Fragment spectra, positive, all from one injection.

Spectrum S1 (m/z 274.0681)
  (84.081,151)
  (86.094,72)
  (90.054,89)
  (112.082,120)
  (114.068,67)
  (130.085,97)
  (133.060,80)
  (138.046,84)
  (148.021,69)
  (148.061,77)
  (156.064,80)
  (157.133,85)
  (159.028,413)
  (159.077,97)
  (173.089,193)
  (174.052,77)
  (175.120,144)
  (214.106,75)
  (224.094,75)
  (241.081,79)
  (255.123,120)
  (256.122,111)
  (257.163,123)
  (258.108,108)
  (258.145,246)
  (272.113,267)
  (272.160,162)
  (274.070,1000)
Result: By mass alone: 159.077 C6H11N2O3+, 84.081 C5H10N+. No confident formula. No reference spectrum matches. Eluted at 19 s.

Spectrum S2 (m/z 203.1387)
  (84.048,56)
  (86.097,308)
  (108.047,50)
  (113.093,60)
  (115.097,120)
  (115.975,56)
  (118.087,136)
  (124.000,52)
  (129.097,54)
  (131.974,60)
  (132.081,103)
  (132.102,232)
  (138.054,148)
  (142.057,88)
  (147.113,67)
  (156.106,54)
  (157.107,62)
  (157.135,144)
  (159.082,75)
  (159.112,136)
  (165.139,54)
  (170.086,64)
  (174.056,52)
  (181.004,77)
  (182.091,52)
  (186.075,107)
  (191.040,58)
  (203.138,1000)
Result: The ion is C9H19N2O3+. Eluted at 28 s.

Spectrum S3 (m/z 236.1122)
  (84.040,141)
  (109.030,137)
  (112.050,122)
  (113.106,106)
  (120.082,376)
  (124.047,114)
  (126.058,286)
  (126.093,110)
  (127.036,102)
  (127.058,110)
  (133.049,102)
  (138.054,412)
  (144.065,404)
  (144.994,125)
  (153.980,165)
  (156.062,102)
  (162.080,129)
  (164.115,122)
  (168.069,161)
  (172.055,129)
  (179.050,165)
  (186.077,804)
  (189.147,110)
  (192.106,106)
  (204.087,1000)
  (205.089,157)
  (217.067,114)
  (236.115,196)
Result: Tentatively Methyl 2-acetamido-2-deoxy-glucopyranoside, COC1OC(CO)C(O)C(O)C1NC(C)=O or a related isomer (C9H17NO6, [M+H]+). Eluted at 29 s.

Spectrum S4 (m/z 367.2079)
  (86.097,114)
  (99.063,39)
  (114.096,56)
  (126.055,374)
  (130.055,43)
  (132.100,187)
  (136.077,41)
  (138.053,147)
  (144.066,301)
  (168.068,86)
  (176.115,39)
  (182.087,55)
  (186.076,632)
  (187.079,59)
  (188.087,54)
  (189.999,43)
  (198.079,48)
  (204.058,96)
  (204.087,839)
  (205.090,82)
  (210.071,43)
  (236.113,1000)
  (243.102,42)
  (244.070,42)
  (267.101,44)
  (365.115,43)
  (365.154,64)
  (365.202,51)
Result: By mass alone: 144.066 C6H10NO3+, 126.055 C6H8NO2+. No confident formula. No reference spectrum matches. Eluted at 32 s.

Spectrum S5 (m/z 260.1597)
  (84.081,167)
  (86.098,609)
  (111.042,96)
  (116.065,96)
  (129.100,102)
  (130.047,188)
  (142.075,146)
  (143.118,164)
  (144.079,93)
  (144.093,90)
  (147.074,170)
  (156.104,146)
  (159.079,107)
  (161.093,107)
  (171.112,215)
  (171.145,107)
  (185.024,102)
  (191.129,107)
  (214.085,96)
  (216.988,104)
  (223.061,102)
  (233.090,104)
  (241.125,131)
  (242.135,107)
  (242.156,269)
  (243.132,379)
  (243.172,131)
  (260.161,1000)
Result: Ion formula probably C11H22N3O4+. This scan alone may not settle the call. Eluted at 35 s.

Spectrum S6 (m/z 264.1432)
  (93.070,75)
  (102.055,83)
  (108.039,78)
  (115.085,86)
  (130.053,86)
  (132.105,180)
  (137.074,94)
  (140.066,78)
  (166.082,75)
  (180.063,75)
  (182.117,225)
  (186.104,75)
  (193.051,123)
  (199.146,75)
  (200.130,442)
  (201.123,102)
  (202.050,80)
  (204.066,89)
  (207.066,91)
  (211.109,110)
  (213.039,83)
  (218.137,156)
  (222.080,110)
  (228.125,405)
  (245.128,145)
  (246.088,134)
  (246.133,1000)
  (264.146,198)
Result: The ion is C11H22NO6+. This scan alone may not settle the call. Eluted at 36 s.

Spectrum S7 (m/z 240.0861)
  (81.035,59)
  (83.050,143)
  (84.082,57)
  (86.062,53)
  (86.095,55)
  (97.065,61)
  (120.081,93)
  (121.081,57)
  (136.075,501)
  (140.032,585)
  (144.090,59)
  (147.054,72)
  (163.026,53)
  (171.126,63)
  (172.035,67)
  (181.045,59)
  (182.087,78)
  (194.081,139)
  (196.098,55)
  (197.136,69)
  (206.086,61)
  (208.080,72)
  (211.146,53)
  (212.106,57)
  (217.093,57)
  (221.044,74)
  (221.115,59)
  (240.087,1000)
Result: Ion formula probably C11H14NO5+. This scan alone may not settle the call. Eluted at 36 s.

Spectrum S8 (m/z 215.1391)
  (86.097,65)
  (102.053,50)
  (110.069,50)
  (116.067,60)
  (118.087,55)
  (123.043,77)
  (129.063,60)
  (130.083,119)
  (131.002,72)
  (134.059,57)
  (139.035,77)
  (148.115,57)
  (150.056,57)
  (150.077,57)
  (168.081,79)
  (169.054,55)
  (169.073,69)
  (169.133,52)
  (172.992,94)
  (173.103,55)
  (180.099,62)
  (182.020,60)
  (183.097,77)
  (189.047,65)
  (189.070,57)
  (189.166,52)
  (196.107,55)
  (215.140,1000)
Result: Ion formula probably C10H19N2O3+. This scan alone may not settle the call. Eluted at 37 s.

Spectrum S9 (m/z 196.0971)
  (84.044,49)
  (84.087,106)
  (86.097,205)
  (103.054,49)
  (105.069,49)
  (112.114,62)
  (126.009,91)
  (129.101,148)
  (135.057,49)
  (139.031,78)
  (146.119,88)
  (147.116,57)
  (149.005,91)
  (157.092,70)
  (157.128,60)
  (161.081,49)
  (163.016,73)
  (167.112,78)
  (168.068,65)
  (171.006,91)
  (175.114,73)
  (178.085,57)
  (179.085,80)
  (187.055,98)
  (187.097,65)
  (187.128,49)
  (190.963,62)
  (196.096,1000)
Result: Ion formula probably C10H14NO3+. This scan alone may not settle the call. Eluted at 37 s.

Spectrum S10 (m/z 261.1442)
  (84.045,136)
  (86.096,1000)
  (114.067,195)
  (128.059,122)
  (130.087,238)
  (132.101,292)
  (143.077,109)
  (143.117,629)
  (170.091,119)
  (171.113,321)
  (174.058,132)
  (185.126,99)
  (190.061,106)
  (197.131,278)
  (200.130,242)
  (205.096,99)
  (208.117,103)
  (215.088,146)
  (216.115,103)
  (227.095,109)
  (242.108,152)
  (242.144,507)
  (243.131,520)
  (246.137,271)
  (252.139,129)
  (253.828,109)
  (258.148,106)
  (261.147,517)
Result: Precursor loses C5H7NO3 to 132.101. By mass alone: 143.117 C7H15N2O+, 132.101 C6H14NO2+, 86.096 C5H12N+, 84.045 C4H6NO+. No confident formula. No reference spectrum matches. Eluted at 38 s.

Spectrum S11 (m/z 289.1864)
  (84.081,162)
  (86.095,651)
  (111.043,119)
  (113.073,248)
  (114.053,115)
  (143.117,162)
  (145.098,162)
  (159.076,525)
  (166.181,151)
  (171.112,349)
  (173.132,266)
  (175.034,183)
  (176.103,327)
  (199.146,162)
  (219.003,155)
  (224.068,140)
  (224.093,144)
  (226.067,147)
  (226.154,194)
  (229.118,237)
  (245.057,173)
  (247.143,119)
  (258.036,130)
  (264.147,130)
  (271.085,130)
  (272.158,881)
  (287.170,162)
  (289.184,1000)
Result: By mass alone: 159.076 C6H11N2O3+, 143.117 C7H15N2O+. No confident formula. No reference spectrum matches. Eluted at 40 s.

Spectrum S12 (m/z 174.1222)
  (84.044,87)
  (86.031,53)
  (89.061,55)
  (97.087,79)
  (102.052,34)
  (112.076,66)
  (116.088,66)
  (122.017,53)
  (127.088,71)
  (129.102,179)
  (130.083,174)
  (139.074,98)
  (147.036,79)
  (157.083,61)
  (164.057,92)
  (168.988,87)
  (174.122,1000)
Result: By mass alone: 129.102 C6H13N2O+, 112.076 C6H10NO+, 84.044 C4H6NO+. No confident formula. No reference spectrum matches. Eluted at 42 s.

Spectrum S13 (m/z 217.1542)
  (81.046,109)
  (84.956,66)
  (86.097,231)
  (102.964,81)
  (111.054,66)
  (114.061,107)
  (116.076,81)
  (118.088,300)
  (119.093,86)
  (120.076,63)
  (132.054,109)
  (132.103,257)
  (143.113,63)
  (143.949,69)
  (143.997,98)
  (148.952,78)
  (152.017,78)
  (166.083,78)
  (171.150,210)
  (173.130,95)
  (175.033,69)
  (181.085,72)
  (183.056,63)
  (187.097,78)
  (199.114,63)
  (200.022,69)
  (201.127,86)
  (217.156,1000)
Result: Precursor loses CH2O2 to 171.150. No confident formula. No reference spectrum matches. Eluted at 48 s.

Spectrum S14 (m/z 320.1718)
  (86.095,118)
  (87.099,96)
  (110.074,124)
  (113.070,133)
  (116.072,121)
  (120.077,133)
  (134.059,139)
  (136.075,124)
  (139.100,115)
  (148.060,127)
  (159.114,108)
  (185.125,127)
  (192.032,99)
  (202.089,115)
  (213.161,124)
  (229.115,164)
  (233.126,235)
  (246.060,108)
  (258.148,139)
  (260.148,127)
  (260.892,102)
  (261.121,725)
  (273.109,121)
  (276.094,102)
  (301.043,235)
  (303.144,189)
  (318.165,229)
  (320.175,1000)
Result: Precursor loses NH3 to 303.144. By mass alone: 148.060 C5H10NO4+. No confident formula. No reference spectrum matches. Eluted at 63 s.

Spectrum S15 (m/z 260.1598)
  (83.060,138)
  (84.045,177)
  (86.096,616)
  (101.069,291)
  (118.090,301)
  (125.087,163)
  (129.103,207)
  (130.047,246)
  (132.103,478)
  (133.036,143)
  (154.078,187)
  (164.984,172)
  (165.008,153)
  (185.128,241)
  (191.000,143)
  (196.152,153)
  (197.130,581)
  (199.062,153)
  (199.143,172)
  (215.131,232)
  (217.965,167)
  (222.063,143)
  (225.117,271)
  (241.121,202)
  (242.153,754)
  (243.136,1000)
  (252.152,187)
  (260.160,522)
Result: The ion is C11H22N3O4+. Eluted at 70 s.

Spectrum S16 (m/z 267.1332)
  (86.095,165)
  (87.045,79)
  (98.097,63) C6H12N+
  (102.055,92) C4H8NO2+
  (108.044,84) C6H6NO+
  (114.059,65)
  (120.081,1000) C8H10N+
  (121.049,81) C4H9O4+
  (121.085,94)
  (136.929,63)
  (152.057,259)
  (155.043,105)
  (161.092,65) C6H13N2O3+
  (176.015,68)
  (177.081,92)
  (187.103,68)
  (204.063,97)
  (205.097,99) C11H13N2O2+ loss of C2H6O2
  (209.128,76) C11H17N2O2+ loss of C2H2O2
  (226.025,68)
  (226.094,84)
  (234.125,99)
  (248.111,65)
  (251.071,65)
  (258.133,76)
  (258.157,73)
  (265.068,107)
  (267.134,270) precursor
Result: Ion formula probably C13H19N2O4+. Eluted at 71 s.

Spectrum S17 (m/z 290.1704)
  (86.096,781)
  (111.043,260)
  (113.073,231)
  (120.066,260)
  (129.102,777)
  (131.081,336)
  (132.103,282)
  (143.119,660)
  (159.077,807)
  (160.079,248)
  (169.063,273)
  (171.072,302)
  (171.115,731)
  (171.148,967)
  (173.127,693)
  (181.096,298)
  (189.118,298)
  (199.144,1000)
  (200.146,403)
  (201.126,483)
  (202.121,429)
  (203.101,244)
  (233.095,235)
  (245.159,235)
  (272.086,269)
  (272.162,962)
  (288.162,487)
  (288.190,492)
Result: Ion formula probably C12H24N3O5+. Eluted at 84 s.

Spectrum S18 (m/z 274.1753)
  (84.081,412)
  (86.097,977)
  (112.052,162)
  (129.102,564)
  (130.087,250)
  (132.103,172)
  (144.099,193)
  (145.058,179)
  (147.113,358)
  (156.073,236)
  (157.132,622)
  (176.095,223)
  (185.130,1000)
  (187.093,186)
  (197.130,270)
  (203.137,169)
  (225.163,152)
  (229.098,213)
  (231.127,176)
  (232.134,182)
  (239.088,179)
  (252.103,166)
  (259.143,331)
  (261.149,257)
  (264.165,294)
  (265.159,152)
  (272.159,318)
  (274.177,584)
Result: By mass alone: 147.113 C6H15N2O2+, 129.102 C6H13N2O+, 86.097 C5H12N+, 84.081 C5H10N+. No confident formula. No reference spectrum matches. Eluted at 86 s.

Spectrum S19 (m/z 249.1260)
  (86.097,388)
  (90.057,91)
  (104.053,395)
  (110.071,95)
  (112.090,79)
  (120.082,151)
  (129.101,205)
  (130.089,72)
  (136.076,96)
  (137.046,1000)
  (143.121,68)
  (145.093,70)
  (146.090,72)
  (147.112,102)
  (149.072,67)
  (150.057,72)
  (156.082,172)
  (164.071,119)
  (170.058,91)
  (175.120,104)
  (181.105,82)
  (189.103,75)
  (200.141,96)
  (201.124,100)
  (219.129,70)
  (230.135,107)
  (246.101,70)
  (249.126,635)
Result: No confident formula. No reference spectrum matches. Eluted at 87 s.

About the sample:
Source: Mus musculus
Mass spectrometer: maXis
Run details: material: cecum; treatment: saline control
Dataset: CalTech murine model autism study
Tags: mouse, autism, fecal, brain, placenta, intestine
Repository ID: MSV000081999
